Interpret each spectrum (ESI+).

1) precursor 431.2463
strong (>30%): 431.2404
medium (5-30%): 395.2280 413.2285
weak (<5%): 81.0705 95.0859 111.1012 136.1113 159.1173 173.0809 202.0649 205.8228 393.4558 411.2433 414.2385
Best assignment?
Fragments with one fitting formula: 159.1173 C12H15+, 95.0859 C7H11+, 81.0705 C6H9+. No formula scored well. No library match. Observed at 5.1 min.

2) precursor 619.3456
strong (>30%): 202.0836 315.1675
medium (5-30%): 148.0732 [C7H11NNaO+] 316.1714 327.1676
Identity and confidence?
[M+Na]+ of C33H48N4O6, probably Stercobilinogen, CCC1C(=O)NC(Cc2[nH]c(Cc3[nH]c(CC4NC(=O)C(C)C4CC)c(C)c3CCC(=O)O)c(CCC(=O)O)c2C)C1C. Observed at 5.2 min.
Candidates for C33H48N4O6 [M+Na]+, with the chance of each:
  Stercobilinogen, CCC1C(=O)NC(Cc2[nH]c(Cc3[nH]c(CC4NC(=O)C(C)C4CC)c(C)c3CCC(=O)O)c(CCC(=O)O)c2C)C1C, p=0.77
  other, p=0.23

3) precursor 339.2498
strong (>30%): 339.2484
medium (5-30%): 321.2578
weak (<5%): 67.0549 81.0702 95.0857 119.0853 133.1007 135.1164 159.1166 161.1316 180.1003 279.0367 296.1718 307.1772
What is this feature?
Fragments with one fitting formula: 119.0853 C9H11+, 95.0857 C7H11+, 81.0702 C6H9+, 67.0549 C5H7+. No formula scored well. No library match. Observed at 5.2 min.

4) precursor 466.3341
strong (>30%): 75.0269 [C3H7S+] 92.0533 [C3H10NS+]
medium (5-30%): 339.2679 [C24H35O+] 418.3314 [C26H44NO3+] 430.3144 [C27H44NOS+]
Best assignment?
[M+H]+ of C27H47NO3S; a weak lead is CSCCNC(=O)CCC(C)C1CCC2C3CCC4CC(O)CCC4(C)C3CC(O)C12C or something close to it. Class: Steroids and steroid derivatives. Observed at 5.2 min.
Candidates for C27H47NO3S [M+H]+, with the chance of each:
  CSCCNC(=O)CCC(C)C1CCC2C3CCC4CC(O)CCC4(C)C3CC(O)C12C, p=0.31
  CSCCNC(=O)CCC(C)C1CCC2C3C(O)CC4CC(O)CCC4(C)C3CCC12C, p=0.19
  other, p=0.50

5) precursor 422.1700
strong (>30%): 114.0917 [C6H12NO+] 263.0811 [C16H11N2O2+] 281.0907 309.0861 422.1713 [C23H24N3O5+ precursor]
medium (5-30%): 81.0705 [C6H9+] 95.0860 [C7H11+] 107.0860 [C8H11+] 145.1012 [C11H13+] 147.1163 [C11H15+] 157.1010 [C12H13+] 159.1169 [C12H15+] 187.1488 [C14H19+] 403.2956
Which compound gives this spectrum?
Likely formula C23H23N3O5 ([M+H]+, ion C23H24N3O5+). Observed at 5.2 min.

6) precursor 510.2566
strong (>30%): 510.2567 [C26H37N3NaO6+ precursor]
medium (5-30%): 70.0657 [C4H8N+] 86.0969 [C5H12N+] 138.0526 [C5H9NNaO2+] 251.1364 [C11H20N2NaO3+] 254.1153 [C14H17NNaO2+] 300.1209 [C15H19NNaO4+] 367.2016 [C22H27N2O3+] 413.2039
weak (<5%): 108.0784 [C5H11NNa+] 121.0647 [C8H9O+]
Which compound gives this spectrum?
Likely formula C26H37N3O6 ([M+Na]+, ion C26H37N3NaO6+). Observed at 5.2 min.

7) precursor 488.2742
strong (>30%): 86.0969 [C5H12N+] 116.0708 [C5H10NO2+]
medium (5-30%): 70.0657 [C4H8N+] 447.2419
weak (<5%): 232.1331 [C14H18NO2+]
What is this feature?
Likely formula C26H37N3O6 ([M+H]+, ion C26H38N3O6+). Class: Carboxylic acids and derivatives. Observed at 5.3 min.
Candidates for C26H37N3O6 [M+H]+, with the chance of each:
  CCC(C)C(NC(=O)C(=O)Cc1ccccc1)C(=O)NC(C(=O)N1CCCC1C(=O)O)C(C)CC (in silico), p=0.09
  CCC(C)C(NC(=O)C(CC(C)C)NC(=O)C(=O)Cc1ccccc1)C(=O)N1CCCC1C(=O)O (in silico), p=0.03
  other, p=0.88

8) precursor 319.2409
strong (>30%): 319.2419 [C24H31+ precursor]
medium (5-30%): 81.0703 [C6H9+] 95.0858 [C7H11+] 157.1014 [C12H13+] 159.1169 [C12H15+] 209.1320 [C16H17+] 211.1481 [C16H19+] 223.1485 [C17H19+] 249.1642 [C19H21+] 263.1796 [C20H23+] 277.1945
weak (<5%): 93.0703 [C7H9+] 109.1011 [C8H13+] 123.1172 [C9H15+]
What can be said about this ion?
Best ion formula, uncertain: C24H31+. Observed at 5.3 min.

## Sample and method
Organism or sample type: Rattus norvegicus
Instrument: Q Exactive
Study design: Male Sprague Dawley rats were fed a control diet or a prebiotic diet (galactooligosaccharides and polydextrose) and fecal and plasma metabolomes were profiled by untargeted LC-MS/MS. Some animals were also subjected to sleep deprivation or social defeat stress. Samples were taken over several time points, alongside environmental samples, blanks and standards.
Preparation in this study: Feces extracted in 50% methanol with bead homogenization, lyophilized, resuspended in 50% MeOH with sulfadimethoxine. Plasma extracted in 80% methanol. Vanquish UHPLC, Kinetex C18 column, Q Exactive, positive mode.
This injection: method: C18 reverse phase, positive mode, Q Exactive; extract: methanol-water methanol-water (1:1); latitude and longitude as deposited: 42.06 N, 87.67 W; treatment: prebiotic diet (GOS and polydextrose); strain: Sprague Dawley; time: time point 1; material: feces
Data set: ONR Primary - Stool and Plasma
Tags: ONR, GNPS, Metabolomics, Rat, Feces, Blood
